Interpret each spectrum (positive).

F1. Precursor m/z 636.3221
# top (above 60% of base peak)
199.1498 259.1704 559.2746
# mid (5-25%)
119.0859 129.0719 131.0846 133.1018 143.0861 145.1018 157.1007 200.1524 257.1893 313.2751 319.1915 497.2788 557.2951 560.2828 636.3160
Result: Tentative composition C29H50NO14+. This ion alone may not settle the call. Eluted at 314 s.
Annotated peaks: 636.3160 C29H50NO14+ (precursor); 560.2828 C27H44O12+•; 559.2746 C27H43O12+ (C2H7NO2 lost); 557.2951 C28H45O11+ (CH5NO3 lost); 319.1915 C19H27O4+; 313.2751 C19H37O3+; 259.1704 C17H23O2+; 257.1893 C18H25O+; 157.1007 C12H13+; 145.1018 C11H13+; 143.0861 C11H11+; 133.1018 C10H13+; 119.0859 C9H11+

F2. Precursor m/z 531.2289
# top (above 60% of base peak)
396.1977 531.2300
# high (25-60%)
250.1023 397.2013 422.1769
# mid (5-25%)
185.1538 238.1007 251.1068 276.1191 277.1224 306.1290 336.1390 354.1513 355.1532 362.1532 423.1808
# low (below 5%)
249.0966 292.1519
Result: Tentative composition C31H32FN2O5+. Eluted at 316 s.
Annotated peaks: 531.2300 C31H32FN2O5+ (precursor); 354.1513 C21H21FNO3+ (C10H11NO2 lost); 276.1191 C19H15FN+; 250.1023 C17H13FN+; 185.1538 C11H21O2+

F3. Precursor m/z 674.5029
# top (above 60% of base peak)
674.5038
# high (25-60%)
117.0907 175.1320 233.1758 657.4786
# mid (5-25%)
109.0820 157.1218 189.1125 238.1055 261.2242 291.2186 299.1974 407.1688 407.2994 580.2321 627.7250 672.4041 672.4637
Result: Tentative composition C33H72NO12+. A better scan would help confirm this. Eluted at 317 s.

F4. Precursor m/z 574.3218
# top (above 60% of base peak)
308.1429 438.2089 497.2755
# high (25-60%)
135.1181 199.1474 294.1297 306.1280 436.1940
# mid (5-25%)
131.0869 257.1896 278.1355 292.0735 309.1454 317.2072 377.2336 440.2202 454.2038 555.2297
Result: Tentative composition C28H48NO11+. Eluted at 320 s.
Annotated peaks: 497.2755 C26H41O9+ (C2H7NO2 lost); 440.2202 C26H32O6+•; 436.1940 C19H32O11+•; 377.2336 C22H33O5+ (C6H15NO6 lost); 308.1429 C23H18N+; 306.1280 C23H16N+; 292.0735 C18H12O4+•; 257.1896 C18H25O+

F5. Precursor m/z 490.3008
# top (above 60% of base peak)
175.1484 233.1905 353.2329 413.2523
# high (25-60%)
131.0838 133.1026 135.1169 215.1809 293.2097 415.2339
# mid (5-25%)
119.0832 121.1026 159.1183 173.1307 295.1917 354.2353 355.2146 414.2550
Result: Ion formula C24H44NO9+; adduct and structure open. Eluted at 320 s.

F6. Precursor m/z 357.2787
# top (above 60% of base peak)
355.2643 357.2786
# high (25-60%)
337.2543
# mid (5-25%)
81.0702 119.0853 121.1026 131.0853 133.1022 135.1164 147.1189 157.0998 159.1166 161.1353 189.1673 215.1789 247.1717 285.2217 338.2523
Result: Ion formula C24H37O2+; adduct and structure open. Eluted at 322 s.

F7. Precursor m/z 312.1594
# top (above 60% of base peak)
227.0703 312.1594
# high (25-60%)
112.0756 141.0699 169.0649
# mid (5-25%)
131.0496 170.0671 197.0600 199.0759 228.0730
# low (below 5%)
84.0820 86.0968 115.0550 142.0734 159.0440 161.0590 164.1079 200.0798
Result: [M+H]+ of C19H21NO3, probably Piperettine, O=C(C=CC=CC=Cc1ccc2c(c1)OCO2)N1CCCCC1. Eluted at 324 s.
Annotated peaks: 312.1594 C19H22NO3+ (precursor); 227.0703 C14H11O3+ from *C(=O)C=CC=CC=Cc1ccc2c(c1)OCO2; 199.0759 C13H11O2+ from *C=CC=CC=Cc1ccc2c(c1)OCO2; 197.0600 C13H9O2+ (C6H13NO lost); 169.0649 C12H9O+ (C7H13NO2 lost); 161.0590 C10H9O2+ (C9H13NO lost); 141.0699 C11H9+ (C8H13NO3 lost); 131.0496 C9H7O+ (C10H15NO2 lost); 112.0756 C6H10NO+ from *C(=O)N1CCCCC1; 86.0968 C5H12N+ from *N1CCCCC1
Ranked candidates for C19H21NO3 [M+H]+: 72% Piperettine, O=C(C=CC=CC=Cc1ccc2c(c1)OCO2)N1CCCCC1; 28% none of these

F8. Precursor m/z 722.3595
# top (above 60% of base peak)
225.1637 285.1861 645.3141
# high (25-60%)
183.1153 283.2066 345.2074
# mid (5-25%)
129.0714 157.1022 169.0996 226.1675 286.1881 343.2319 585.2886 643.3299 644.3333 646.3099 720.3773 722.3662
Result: Tentative composition C33H56NO16+. This ion alone may not settle the call. Eluted at 325 s.
Annotated peaks: 722.3662 C33H56NO16+ (precursor); 646.3099 C30H48NO14+ (C3H8O2 lost); 645.3141 C31H49O14+ (C2H7NO2 lost); 345.2074 C21H29O4+; 285.1861 C19H25O2+; 283.2066 C20H27O+; 225.1637 C17H21+; 157.1022 C12H13+

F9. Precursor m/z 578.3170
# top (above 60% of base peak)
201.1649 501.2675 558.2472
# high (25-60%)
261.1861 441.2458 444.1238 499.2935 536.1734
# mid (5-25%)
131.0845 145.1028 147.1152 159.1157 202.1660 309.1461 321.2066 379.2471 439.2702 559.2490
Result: Tentative composition C27H48NO12+. Eluted at 326 s.

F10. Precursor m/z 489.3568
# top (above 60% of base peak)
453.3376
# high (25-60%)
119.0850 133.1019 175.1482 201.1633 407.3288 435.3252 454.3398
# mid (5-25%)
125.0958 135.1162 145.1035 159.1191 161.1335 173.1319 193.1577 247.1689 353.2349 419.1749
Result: Tentative composition C30H49O5+. A better scan would help confirm this. Eluted at 328 s.
Annotated peaks: 453.3376 C30H45O3+ (2 H2O lost); 435.3252 C30H43O2+ (3 H2O lost); 247.1689 C16H23O2+; 201.1633 C15H21+; 175.1482 C13H19+; 173.1319 C13H17+; 161.1335 C12H17+; 135.1162 C10H15+; 133.1019 C10H13+; 125.0958 C8H13O+; 119.0850 C9H11+
Ranked candidates for C30H48O5 [M+H]+: 8% euscaphic acid, CC1CCC2(C(=O)O)CCC3(C)C(=CCC4C5(C)CC(O)C(O)C(C)(C)C5CCC43C)C2C1(C)O; 7% Asiatic Acid, CC1CCC2(C(=O)O)CCC3(C)C(=CCC4C5(C)CC(O)C(O)C(C)(CO)C5CCC43C)C2C1C; 85% none of these

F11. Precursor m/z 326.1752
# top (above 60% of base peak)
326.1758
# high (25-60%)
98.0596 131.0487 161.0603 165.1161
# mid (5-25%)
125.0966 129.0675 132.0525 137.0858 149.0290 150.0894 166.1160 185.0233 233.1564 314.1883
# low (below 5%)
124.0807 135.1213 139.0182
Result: Likely formula C20H23NO3 ([M+H]+, ion C20H24NO3+). Eluted at 329 s.
Annotated peaks: 326.1758 C20H24NO3+ (precursor); 161.0603 C10H9O2+ (C10H15NO lost); 131.0487 C9H7O+ (C11H17NO2 lost); 125.0966 C8H13O+; 98.0596 C5H8NO+
Ranked candidates for C20H23NO3 [M+H]+: 15% O=C(C=CC=CCCC=Cc1ccc2c(c1)OCO2)N1CCCC1; 85% none of these

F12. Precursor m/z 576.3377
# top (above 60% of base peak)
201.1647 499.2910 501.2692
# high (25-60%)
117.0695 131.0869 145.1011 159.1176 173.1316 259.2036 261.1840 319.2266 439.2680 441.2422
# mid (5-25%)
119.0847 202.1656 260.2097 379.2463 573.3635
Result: Tentative composition C28H50NO11+. This ion alone may not settle the call. Eluted at 329 s.
Annotated peaks: 501.2692 C25H41O10+ (C3H9NO lost); 499.2910 C26H43O9+ (C2H7NO2 lost); 439.2680 C24H39O7+ (C4H11NO4 lost); 319.2266 C20H31O3+; 201.1647 C15H21+; 159.1176 C12H15+; 145.1011 C11H13+; 119.0847 C9H11+; 117.0695 C9H9+

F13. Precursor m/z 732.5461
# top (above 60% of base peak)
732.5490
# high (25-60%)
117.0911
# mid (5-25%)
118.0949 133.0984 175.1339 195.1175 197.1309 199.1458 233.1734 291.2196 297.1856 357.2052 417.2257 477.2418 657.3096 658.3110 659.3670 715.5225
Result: Tentative composition C36H78NO13+. Eluted at 329 s.

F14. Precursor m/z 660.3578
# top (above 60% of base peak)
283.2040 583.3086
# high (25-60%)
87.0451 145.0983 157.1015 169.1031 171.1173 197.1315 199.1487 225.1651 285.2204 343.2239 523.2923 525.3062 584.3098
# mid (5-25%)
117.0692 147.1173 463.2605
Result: Tentative composition C32H54NO13+. This ion alone may not settle the call. Eluted at 330 s.

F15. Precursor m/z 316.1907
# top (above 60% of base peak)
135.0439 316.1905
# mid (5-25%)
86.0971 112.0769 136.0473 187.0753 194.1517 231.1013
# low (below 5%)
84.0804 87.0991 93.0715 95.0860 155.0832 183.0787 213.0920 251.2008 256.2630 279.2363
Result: [M+H]+ of C19H25NO3, probably piperettine, O=C(CCCCC=Cc1ccc2c(c1)OCO2)N1CCCCC1. Eluted at 330 s.
Annotated peaks: 316.1905 C19H26NO3+ (precursor); 231.1013 C14H15O3+ from *C(=O)CCCCC=Cc1ccc2c(c1)OCO2; 213.0920 C14H13O2+ (C5H13NO lost); 187.0753 C12H11O2+ (C7H15NO lost); 135.0439 C8H7O2+ (C11H19NO lost); 95.0860 C7H11+; 86.0971 C5H12N+ from *N1CCCCC1; 84.0804 C5H10N+ tetrahydropyridinium (piperidine type)
Ranked candidates for C19H25NO3 [M+H]+: 76% piperettine, O=C(CCCCC=Cc1ccc2c(c1)OCO2)N1CCCCC1; 24% none of these

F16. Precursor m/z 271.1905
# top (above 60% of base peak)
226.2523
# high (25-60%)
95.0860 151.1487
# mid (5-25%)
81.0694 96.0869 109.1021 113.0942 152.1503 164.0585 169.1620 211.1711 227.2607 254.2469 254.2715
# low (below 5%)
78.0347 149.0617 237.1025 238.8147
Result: Likely formula C15H26O4 ([M+H]+, ion C15H27O4+). A better scan would help confirm this. Eluted at 332 s.
Annotated peaks: 151.1487 C11H19+ (C4H8O4 lost); 109.1021 C8H13+ (C7H14O4 lost); 95.0860 C7H11+ (C8H16O4 lost); 81.0694 C6H9+ (C9H18O4 lost)

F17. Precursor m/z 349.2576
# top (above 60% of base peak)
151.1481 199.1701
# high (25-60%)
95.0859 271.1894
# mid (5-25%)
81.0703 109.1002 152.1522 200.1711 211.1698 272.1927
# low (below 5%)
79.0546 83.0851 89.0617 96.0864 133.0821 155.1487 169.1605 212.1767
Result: [M+H]+ of C18H36O6, probably 2-[2-[2-(2-hydroxyethoxy)ethoxy]ethoxy]ethyl decanoate, CCCCCCCCCC(=O)OCCOCCOCCOCCO. Eluted at 333 s.
Annotated peaks: 199.1701 C12H23O2+ from *CCOC(=O)CCCCCCCCC; 151.1481 C11H19+ (C7H18O6 lost); 95.0859 C7H11+; 81.0703 C6H9+
Ranked candidates for C18H36O6 [M+H]+: 71% 2-[2-[2-(2-hydroxyethoxy)ethoxy]ethoxy]ethyl decanoate, CCCCCCCCCC(=O)OCCOCCOCCOCCO; 29% none of these

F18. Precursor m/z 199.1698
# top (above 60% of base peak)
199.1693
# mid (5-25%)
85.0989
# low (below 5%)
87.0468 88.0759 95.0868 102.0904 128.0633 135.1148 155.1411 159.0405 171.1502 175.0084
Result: Ion formula C12H23O2+; adduct and structure open. A better scan would help confirm this. Eluted at 333 s.

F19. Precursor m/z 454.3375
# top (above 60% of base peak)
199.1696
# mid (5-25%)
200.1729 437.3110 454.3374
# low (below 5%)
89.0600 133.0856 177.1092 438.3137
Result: [M+NH4]+ of C22H44O8, probably CCCCCCCCCC(=O)OCCOCCOCCOCCOCCOCCO. Eluted at 334 s.
Annotated peaks: 454.3374 C22H48NO8+ (precursor); 437.3110 C22H45O8+ (NH3 lost); 199.1696 C12H23O2+ from *CCOC(=O)CCCCCCCCC
Ranked candidates for C22H44O8 [M+NH4]+: 77% CCCCCCCCCC(=O)OCCOCCOCCOCCOCCOCCO; 23% none of these

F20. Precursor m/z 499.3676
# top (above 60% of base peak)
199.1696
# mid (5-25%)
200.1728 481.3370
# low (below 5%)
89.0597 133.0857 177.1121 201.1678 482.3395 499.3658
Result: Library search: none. Candidate ion formulas, none certain: C26H51N4O3S+ (score 0.45, explains 58%). Eluted at 334 s.

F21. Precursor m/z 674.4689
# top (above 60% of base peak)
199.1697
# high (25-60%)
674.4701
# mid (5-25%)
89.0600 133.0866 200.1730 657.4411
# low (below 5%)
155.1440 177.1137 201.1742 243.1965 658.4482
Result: [M+NH4]+ of C32H64O13, probably CCCCCCCCCC(=O)OCCOCCOCCOCCOCCOCCOCCOCCOCCOCCOCCO. Likely class: Fatty Acyls. Eluted at 335 s.
Annotated peaks: 674.4701 C32H68NO13+ (precursor); 657.4411 C32H65O13+ (NH3 lost); 199.1697 C12H23O2+ from *CCOC(=O)CCCCCCCCC; 133.0866 C6H13O3+ from *CCOCCOCCO; 89.0600 C4H9O2+ from *CCOCCO
Ranked candidates for C32H64O13 [M+NH4]+: 76% CCCCCCCCCC(=O)OCCOCCOCCOCCOCCOCCOCCOCCOCCOCCOCCO; 24% none of these

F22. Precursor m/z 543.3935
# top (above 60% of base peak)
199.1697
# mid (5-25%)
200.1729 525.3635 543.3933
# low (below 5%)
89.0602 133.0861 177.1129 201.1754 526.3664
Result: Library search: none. Candidate ion formulas, none certain: C28H55N4O4S+ (score 0.15, explains 67%). Eluted at 335 s.

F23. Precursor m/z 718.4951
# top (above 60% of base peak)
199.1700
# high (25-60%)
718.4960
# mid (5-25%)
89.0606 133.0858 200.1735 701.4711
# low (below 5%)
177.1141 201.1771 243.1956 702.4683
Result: [M+NH4]+ of C34H68O14; best candidate, uncertain: CCCCCCCCCC(=O)OCCOCCOCCOCCOCCOCCOCCOCCOCCOCCOCCOCCO. Eluted at 335 s.
Annotated peaks: 718.4960 C34H72NO14+ (precursor); 701.4711 C34H69O14+ (NH3 lost); 199.1700 C12H23O2+; 133.0858 C6H13O3+; 89.0606 C4H9O2+
Ranked candidates for C34H68O14 [M+NH4]+: 63% CCCCCCCCCC(=O)OCCOCCOCCOCCOCCOCCOCCOCCOCCOCCOCCOCCO; 37% none of these

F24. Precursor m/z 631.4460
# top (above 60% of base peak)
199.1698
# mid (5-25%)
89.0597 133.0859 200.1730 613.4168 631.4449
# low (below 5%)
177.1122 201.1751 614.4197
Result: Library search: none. Candidate ion formulas, none certain: C40H59N2O4+ (score 0.37, explains 69%). Small ions: 133.0859 C6H13O3+, 89.0597 C4H9O2+. Eluted at 336 s.

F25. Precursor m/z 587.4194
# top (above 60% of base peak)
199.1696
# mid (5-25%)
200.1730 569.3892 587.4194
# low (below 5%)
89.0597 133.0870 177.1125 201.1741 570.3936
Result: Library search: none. Candidate ion formulas, none certain: C38H55N2O3+ (score 0.09, explains 69%). Eluted at 337 s.

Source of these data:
Organism: Homo sapiens
Acquired on: maXis impact HD
Sample: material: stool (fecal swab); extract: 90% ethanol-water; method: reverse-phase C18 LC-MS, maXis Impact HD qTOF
Project: American Gut Phase 1 - Metabolomics
MassIVE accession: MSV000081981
